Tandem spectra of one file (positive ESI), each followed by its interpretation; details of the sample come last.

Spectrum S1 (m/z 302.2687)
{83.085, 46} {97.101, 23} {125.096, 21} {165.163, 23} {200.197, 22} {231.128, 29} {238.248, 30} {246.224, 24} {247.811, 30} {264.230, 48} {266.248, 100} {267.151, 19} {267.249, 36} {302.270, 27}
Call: Tentative composition C17H36NO3+. RT = 4.7 min

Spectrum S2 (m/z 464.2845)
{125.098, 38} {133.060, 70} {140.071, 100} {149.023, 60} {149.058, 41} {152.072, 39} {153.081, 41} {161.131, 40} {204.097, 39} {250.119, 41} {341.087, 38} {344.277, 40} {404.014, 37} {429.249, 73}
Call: Mass differences fit H2O + NH3 to 429.249. Formula: undetermined. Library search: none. RT = 4.7 min

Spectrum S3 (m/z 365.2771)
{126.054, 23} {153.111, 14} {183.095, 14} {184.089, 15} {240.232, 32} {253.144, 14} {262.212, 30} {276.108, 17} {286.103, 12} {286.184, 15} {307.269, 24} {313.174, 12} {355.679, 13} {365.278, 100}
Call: [M+Na]+ of C19H38N2O3; a weak lead is Lauramidopropyl betaine, CCCCCCCCCCCC(=O)NCCC[N+](C)(C)CC(=O)[O-] or something close to it. RT = 4.8 min

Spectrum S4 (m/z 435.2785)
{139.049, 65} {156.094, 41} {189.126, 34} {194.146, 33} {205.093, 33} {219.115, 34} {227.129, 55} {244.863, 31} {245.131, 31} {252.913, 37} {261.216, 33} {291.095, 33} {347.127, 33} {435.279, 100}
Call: Formula: undetermined. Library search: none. RT = 4.8 min

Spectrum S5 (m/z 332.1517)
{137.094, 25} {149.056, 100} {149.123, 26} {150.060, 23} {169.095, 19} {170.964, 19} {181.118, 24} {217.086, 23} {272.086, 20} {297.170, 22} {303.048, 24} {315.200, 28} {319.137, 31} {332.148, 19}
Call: Tentative composition C18H22NO5+. A better scan would help confirm this. Much of the strong signal is not assigned to this ion. RT = 4.8 min

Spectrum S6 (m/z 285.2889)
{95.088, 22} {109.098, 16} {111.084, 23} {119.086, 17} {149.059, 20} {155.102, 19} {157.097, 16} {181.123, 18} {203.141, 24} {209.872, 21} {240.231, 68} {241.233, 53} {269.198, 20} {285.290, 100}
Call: The ion is C17H37N2O+. A better scan would help confirm this. Much of the strong signal is not assigned to this ion. RT = 4.9 min

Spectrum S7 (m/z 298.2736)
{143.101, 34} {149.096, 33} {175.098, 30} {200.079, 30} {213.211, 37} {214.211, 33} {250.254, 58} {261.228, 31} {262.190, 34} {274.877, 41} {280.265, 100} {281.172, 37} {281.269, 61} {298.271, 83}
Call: Candidate ion formulas, none certain: C18H36NO2+ (30% of fragment height). Top candidate: [M+H]+ of C18H35NO2. Under C18H36NO2+: fragment formulas: 280.265 C18H34NO+, 250.254 C17H32N+, 149.096 C10H13O+. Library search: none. RT = 5.0 min

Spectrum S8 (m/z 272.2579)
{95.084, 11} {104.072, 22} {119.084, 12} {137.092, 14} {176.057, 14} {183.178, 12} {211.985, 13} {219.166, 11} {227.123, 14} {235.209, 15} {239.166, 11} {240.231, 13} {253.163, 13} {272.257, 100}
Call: Tentative composition C16H34NO2+. A better scan would help confirm this. RT = 5.0 min

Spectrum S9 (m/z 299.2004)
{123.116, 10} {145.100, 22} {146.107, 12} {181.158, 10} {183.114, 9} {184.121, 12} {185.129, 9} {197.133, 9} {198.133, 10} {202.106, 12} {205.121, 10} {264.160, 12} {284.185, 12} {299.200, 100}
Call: Tentative composition C20H27O2+. RT = 5.1 min

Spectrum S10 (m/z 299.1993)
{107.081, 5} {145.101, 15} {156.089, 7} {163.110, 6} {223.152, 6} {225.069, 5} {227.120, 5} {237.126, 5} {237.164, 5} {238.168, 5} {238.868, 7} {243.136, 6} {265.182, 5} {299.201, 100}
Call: Tentative composition C20H27O2+. A better scan would help confirm this. RT = 5.1 min

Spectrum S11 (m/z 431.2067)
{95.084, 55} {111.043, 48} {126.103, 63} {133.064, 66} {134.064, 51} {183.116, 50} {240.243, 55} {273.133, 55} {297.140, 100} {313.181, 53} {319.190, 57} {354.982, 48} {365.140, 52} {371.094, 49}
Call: Tentative composition C24H31O7+. A better scan would help confirm this. Much of the strong signal is not assigned to this ion. RT = 5.1 min

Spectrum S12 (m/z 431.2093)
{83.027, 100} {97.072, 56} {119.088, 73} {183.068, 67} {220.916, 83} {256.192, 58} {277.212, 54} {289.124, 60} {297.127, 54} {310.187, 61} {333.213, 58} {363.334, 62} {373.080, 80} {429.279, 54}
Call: Tentative composition C24H31O7+. A better scan would help confirm this. Much of the strong signal is not assigned to this ion. RT = 5.2 min

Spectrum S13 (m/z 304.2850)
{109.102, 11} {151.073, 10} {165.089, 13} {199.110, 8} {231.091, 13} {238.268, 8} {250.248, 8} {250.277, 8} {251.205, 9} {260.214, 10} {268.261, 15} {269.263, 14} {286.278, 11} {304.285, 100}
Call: Tentative composition C17H38NO3+. RT = 5.2 min

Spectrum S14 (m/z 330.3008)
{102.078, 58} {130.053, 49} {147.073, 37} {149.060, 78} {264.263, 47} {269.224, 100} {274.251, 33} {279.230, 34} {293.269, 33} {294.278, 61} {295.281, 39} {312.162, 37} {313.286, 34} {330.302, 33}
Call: Tentative composition C19H40NO3+. A better scan would help confirm this. Much of the strong signal is not assigned to this ion. RT = 5.2 min

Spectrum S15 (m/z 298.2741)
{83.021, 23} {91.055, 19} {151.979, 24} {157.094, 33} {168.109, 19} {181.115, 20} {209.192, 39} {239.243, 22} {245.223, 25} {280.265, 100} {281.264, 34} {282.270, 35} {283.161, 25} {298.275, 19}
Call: The ion is C18H36NO2+. Much of the strong signal is not assigned to this ion. RT = 5.3 min

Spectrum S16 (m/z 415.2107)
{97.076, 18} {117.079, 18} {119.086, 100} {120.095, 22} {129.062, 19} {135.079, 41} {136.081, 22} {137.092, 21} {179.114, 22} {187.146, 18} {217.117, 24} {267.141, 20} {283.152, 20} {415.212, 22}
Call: The ion is C24H31O6+. A better scan would help confirm this. Much of the strong signal is not assigned to this ion. RT = 5.4 min

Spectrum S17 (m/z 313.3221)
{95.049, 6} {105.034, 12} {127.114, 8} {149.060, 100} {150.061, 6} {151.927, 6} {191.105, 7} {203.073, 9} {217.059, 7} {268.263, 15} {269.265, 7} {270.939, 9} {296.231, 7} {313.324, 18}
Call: The ion is C19H41N2O+. A better scan would help confirm this. Much of the strong signal is not assigned to this ion. RT = 5.5 min

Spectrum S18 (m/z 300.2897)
{100.056, 5} {100.074, 5} {107.085, 8}(C8H11+ (C10H27NO2 lost)) {123.118, 6}(C9H15+ (C9H23NO2 lost)) {211.201, 5} {252.268, 16}(C17H34N+ (CH4O2 lost)) {253.275, 8} {264.263, 7} {282.279, 100}(C18H36NO+ (H2O lost)) {283.162, 7} {283.280, 15} {284.282, 5} {290.169, 5} {300.288, 15}(C18H38NO2+ (precursor))
Call: Tentatively the lipid SPB 18:1;O2 (C18H37NO2, [M+H]+). Confidence 0.56. RT = 5.7 min

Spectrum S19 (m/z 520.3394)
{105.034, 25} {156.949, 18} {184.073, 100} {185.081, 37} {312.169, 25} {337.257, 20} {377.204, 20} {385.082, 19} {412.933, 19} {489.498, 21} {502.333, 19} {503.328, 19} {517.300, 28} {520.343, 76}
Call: Tentative composition C26H51NO7P+. RT = 5.8 min

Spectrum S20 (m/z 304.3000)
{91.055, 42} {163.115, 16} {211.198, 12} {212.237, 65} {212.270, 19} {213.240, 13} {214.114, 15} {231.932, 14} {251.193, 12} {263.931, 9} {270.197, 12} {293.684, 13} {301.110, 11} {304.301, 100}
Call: The ion is C21H38N+. RT = 5.9 min

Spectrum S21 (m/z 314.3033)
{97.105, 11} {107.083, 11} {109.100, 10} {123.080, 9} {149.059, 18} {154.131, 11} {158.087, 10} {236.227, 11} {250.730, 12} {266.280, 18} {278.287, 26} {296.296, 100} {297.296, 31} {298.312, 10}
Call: The ion is C19H40NO2+. A better scan would help confirm this. RT = 5.9 min

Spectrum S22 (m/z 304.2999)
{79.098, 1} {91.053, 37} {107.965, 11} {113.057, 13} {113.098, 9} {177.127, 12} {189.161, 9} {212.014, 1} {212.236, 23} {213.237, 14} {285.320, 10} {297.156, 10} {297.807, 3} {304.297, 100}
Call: The ion is C21H38N+. RT = 6.0 min

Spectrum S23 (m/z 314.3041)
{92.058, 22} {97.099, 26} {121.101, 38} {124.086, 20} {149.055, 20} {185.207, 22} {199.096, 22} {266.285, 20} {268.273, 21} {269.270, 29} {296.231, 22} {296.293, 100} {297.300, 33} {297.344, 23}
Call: C19H40NO2+; most likely C19H39NO2 as [M+H]+. No structure assigned. Much of the strong signal is not assigned to this ion. RT = 6.0 min

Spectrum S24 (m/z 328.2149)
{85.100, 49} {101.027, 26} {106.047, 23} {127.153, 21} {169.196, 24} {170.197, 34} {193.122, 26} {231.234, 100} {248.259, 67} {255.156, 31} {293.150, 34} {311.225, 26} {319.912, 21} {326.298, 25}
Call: Mass differences fit SO3 to 248.259. By mass alone: 169.196 C12H25+, 85.100 C6H13+. Formula: undetermined. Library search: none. RT = 6.0 min

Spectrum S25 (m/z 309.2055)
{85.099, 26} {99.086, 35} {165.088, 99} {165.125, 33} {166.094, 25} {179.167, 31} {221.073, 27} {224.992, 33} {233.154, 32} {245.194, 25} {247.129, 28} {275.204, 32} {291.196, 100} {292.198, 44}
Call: Tentative composition C18H29O4+. A better scan would help confirm this. Much of the strong signal is not assigned to this ion. RT = 6.0 min

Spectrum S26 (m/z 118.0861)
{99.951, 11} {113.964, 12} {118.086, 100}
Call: Tentative composition C5H12NO2+. RT = 6.0 min

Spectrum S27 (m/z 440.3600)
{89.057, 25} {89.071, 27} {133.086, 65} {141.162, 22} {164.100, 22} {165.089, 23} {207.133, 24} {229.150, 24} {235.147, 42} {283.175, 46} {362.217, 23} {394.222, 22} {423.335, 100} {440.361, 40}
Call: Tentative composition C22H50NO7+. Much of the strong signal is not assigned to this ion. RT = 6.1 min

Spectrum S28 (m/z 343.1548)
{80.955, 9} {102.912, 15} {105.032, 33}(C7H5O+) {149.101, 9} {163.075, 100}(C10H11O2+ (C10H12O3 lost)) {163.101, 14} {163.995, 10} {164.080, 18} {193.125, 7} {201.115, 9} {248.265, 12} {252.227, 7} {296.286, 7} {341.358, 13}
Call: Tentatively Di(propylene glycol) dibenzoate, CC(COCC(C)OC(=O)c1ccccc1)OC(=O)c1ccccc1 (C20H22O5, [M+H]+). Confidence 0.63. RT = 6.1 min.
Ranked candidates for C20H22O5 [M+H]+: Di(propylene glycol) dibenzoate, CC(COCC(C)OC(=O)c1ccccc1)OC(=O)c1ccccc1, p=0.63 | 2-(2-benzoyloxypropoxy)propyl benzoate, CC(COC(=O)c1ccccc1)OCC(C)OC(=O)c1ccccc1, p=0.08 | 3-(3-benzoyloxypropoxy)propyl benzoate, O=C(OCCCOCCCOC(=O)c1ccccc1)c1ccccc1, p=0.06 | not listed, p=0.23

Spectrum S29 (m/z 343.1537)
{97.062, 5} {97.101, 7}(C7H13+) {105.032, 28} {105.095, 7} {115.058, 7} {123.074, 5} {147.858, 6} {163.075, 100}(C10H11O2+ (C10H12O3 lost)) {164.077, 19} {164.105, 7} {165.078, 6} {304.160, 7} {341.347, 8} {341.374, 6}
Call: Tentatively Di(propylene glycol) dibenzoate, CC(COCC(C)OC(=O)c1ccccc1)OC(=O)c1ccccc1 (C20H22O5, [M+H]+). A better scan would help confirm this. Confidence 0.67. RT = 6.1 min.
Ranked candidates for C20H22O5 [M+H]+: Di(propylene glycol) dibenzoate, CC(COCC(C)OC(=O)c1ccccc1)OC(=O)c1ccccc1, p=0.67 | 2-(2-benzoyloxypropoxy)propyl benzoate, CC(COC(=O)c1ccccc1)OCC(C)OC(=O)c1ccccc1, p=0.07 | 3-(3-benzoyloxypropoxy)propyl benzoate, O=C(OCCCOCCCOC(=O)c1ccccc1)c1ccccc1, p=0.06 | not listed, p=0.20

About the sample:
Source: Homo sapiens
Instrument: maXis
Study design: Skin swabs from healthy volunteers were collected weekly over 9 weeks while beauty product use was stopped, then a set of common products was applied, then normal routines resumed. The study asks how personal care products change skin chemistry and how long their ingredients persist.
Time: week 9
Treatment: personal products resumed
Material: skin swab, Foot
Clinical group: healthy
Method: C18 positive ESI, maXis Q-TOF
Data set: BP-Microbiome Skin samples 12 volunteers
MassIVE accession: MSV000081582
